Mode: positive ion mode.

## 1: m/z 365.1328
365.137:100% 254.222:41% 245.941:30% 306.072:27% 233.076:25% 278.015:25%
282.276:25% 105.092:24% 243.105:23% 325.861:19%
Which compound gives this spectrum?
The ion is C20H22NaO5+. Another ion of the same compound would help confirm this. Some main peaks are unassigned, so the spectrum may be mixed. RT 0.9 min.

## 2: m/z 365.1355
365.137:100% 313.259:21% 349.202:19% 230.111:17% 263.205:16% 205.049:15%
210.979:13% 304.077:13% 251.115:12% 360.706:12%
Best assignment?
Ion formula probably C20H22NaO5+. Another ion of the same compound would help confirm this. RT 1.9 min.

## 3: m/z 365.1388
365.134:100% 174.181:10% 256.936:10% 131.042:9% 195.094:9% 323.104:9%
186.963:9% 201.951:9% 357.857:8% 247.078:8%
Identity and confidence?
Ion formula probably C20H22NaO5+. Another ion of the same compound would help confirm this. RT 2.2 min.

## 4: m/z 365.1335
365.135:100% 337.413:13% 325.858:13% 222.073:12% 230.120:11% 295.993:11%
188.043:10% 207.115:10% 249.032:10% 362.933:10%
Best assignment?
Ion formula probably C20H22NaO5+. Another ion of the same compound would help confirm this. RT 2.5 min.

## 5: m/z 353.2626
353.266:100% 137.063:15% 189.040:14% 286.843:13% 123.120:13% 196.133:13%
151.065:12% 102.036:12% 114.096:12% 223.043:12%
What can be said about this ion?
Ion formula probably C19H38NaO4+. Another ion of the same compound would help confirm this. Some main peaks are unassigned, so the spectrum may be mixed. RT 7.5 min.

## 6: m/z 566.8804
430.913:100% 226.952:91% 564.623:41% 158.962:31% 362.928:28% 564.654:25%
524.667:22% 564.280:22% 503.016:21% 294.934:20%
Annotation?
Reads as inorganic or metal-containing ion. (p = 0.65). RT 9.7 min.

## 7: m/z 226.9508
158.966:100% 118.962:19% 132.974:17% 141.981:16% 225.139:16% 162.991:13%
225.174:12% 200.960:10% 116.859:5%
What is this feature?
Reads as inorganic or metal-containing ion. (p = 0.65). RT 9.9 min.

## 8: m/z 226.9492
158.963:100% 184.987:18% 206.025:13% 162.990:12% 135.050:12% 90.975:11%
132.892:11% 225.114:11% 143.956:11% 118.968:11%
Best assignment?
Reads as inorganic or metal-containing ion. (p = 0.65). RT 9.9 min.

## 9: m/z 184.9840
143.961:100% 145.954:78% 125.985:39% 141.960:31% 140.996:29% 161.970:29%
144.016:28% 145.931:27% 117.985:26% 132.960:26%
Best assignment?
Reads as inorganic or metal-containing ion. (p = 0.65). RT 10.2 min.

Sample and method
Species: Homo sapiens
MS platform: maXis
Study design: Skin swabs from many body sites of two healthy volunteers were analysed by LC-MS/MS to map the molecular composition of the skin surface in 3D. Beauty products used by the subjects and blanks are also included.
Sample metadata: extract: ethanol-water (1:1); method: electrospray ionization (positive), C18 reverse phase, maXis Impact; material: skin swab; clinical group: healthy
Data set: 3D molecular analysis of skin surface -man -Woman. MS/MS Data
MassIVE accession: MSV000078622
